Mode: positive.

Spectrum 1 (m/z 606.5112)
81.070 77 C6H9+
83.086 58 C6H11+
93.070 77 C7H9+
95.085 67 C7H11+
99.079 62 C6H11O+
109.100 67 C8H13+
117.091 73 C6H13O2+
121.102 68 C9H13+
123.117 77 C9H15+
133.101 95 C10H13+
135.117 146 C10H15+
139.110 62
151.112 186 C10H15O+
159.117 63 C12H15+
161.133 95 C12H17+
177.128 72 C12H17O+
179.144 432 C12H19O+
221.156 86 C14H21O2+
241.194 64 C18H25+
249.219 75
259.209 134 C18H27O+
263.241 89 C18H31O+
277.217 999 C18H29O2+
278.221 176
279.232 91 C18H31O2+
295.227 95 C18H31O3+
307.227 68 C19H31O3+
331.226 266 C21H31O3+
ID: Ion formula probably C37H68NO5+. (p = 0.54). Elutes at 10.8 min.

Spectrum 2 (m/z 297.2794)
67.056 384 C5H7+
69.069 278 C5H9+
81.072 261 C6H9+
83.086 351 C6H11+
93.070 443 C7H9+
95.087 321 C7H11+
97.102 318 C7H13+
107.087 711 C8H11+
111.082 370 C7H11O+
111.116 331 C8H15+
121.100 999 C9H13+
123.118 542 C9H15+
135.118 830 C10H15+
149.132 645 C11H17+
163.147 284 C12H19+
247.244 337 C18H31+
265.248 278
ID: C19H37O2+; most likely C19H36O2 as [M+H]+. No structure assigned. Likely class: Fatty Acyls. (p = 0.80). Elutes at 9.5 min.

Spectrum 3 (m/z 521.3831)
211.092 38
225.110 675 C10H18NaO4+
226.113 87
337.108 25
521.384 999 C29H54NaO6+ (precursor)
ID: Ion formula probably C29H54NaO6+. (p = 0.73). Elutes at 9.7 min.

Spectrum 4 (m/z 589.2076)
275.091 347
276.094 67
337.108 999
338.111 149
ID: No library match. Formula candidates: C31H34NaO10+, score 0.13. Elutes at 4.7 min.

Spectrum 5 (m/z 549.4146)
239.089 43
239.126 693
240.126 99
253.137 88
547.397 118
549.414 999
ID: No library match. Formula candidates: C28H57N2O8+, score 0.10. Elutes at 10.1 min.

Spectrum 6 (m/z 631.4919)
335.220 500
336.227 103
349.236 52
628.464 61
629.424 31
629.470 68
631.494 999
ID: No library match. Formula candidates: C34H67N2O8+, score 0.10. Elutes at 10.2 min.

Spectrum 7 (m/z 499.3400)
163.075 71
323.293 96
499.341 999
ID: Ion formula probably C29H48NaO5+. Another ion of the same compound would help confirm this. (p = 0.59). Elutes at 10.1 min.

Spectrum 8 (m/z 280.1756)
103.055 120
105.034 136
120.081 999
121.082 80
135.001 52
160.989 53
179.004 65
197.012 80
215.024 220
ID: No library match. Formula candidates: C12H26NO6+, score 0.15. Elutes at 3.0 min.

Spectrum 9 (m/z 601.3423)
98.986 40
155.013 119
233.078 32
261.040 65
313.158 37
341.309 999 C21H41O3+
342.312 222
343.319 42 C21H43O3+
ID: Probably LPI 18:0, C27H53O12P, as [M+H]+. (p = 0.77). Elutes at 7.1 min.

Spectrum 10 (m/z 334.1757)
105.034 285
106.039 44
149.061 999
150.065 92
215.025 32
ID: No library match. Formula candidates: C17H24N3O4+, score 0.24. Elutes at 5.0 min.

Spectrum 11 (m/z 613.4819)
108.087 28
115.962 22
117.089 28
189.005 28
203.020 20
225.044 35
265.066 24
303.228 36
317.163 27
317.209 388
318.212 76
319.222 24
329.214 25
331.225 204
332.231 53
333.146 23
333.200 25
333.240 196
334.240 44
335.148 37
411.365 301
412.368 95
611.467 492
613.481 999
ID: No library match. Formula candidates: C34H65N2O7+, score 0.14. Elutes at 10.8 min.

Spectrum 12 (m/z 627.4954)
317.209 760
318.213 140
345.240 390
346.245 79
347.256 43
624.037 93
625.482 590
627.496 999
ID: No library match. Formula candidates: C35H67N2O7+, score 0.17. Elutes at 11.0 min.

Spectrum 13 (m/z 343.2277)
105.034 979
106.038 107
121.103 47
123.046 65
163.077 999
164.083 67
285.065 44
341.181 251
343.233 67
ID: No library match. Formula candidates: C22H31O3+, score 0.80. Under C22H31O3+: assigned ions: 163.077 C10H11O2+, 123.046 C7H7O2+, 121.103 C9H13+, 105.034 C7H5O+. Elutes at 7.7 min.

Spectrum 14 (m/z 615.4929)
97.069 41
217.161 42 C15H21O+
277.215 40
301.216 101
313.202 39
319.225 294
333.239 61 C19H34NaO3+
612.463 72
613.485 276
615.498 999 C37H68NaO5+ (precursor)
ID: Ion formula probably C37H68NaO5+. Another ion of the same compound would help confirm this. (p = 0.66). Elutes at 10.7 min.

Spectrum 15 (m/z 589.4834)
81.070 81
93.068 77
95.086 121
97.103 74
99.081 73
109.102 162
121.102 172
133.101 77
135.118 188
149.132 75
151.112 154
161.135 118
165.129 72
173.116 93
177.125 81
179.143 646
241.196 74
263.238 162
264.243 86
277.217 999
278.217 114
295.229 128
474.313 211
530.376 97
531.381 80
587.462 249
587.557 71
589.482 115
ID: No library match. Formula: undetermined. Fragments with one fitting formula: 135.118 C10H15+, 121.102 C9H13+, 109.102 C8H13+, 95.086 C7H11+. Elutes at 10.8 min.

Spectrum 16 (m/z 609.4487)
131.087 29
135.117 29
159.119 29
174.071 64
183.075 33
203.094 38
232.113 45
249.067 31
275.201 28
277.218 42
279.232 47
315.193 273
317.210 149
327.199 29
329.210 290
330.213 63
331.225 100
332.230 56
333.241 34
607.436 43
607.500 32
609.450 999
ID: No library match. Formula candidates: C34H61N2O7+, score 0.09. Elutes at 10.5 min.

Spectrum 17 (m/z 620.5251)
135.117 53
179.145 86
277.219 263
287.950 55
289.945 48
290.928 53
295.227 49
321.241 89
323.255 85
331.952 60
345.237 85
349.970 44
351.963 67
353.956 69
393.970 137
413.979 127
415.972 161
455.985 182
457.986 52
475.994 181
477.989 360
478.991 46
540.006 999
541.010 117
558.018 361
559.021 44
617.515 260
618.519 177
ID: Ion formula probably C38H70NO5+. Much of the strong signal is not assigned to this ion. Elutes at 11.0 min.

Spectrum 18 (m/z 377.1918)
86.097 121 C5H12N+
126.090 65
130.046 69
142.051 68 C6H8NO3+
149.059 329 C9H9O2+
150.093 179 C9H12NO+
155.118 67 C8H15N2O+
164.108 69 C10H14NO+
180.104 79 C10H14NO2+
186.078 60 C8H12NO4+
198.113 192 C10H16NO3+
199.117 97
201.124 229 C9H17N2O3+
204.092 85
210.112 55 C11H16NO3+
215.140 69 C10H19N2O3+
216.123 999 C10H18NO4+
217.128 67
234.133 81 C10H20NO5+
251.139 91 C13H19N2O3+
258.127 57
293.152 345 C15H21N2O4+
297.146 190 C14H21N2O5+
299.160 58 C14H23N2O5+
323.153 71
341.169 326 C16H25N2O6+
359.184 96 C16H27N2O7+
ID: C16H29N2O8+; most likely C16H28N2O8 as [M+H]+. No structure assigned. Likely class: Carboxylic acids and derivatives. A better scan would help confirm this. (p = 0.81). Elutes at 0.7 min.

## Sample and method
Species: Homo sapiens
MS platform: maXis
Preparation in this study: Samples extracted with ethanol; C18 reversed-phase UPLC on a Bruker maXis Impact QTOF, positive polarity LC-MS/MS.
Method: C18 RP-UPLC maXis Impact positive mode
Material: feces
Clinical group: healthy late preterm infant
Keywords: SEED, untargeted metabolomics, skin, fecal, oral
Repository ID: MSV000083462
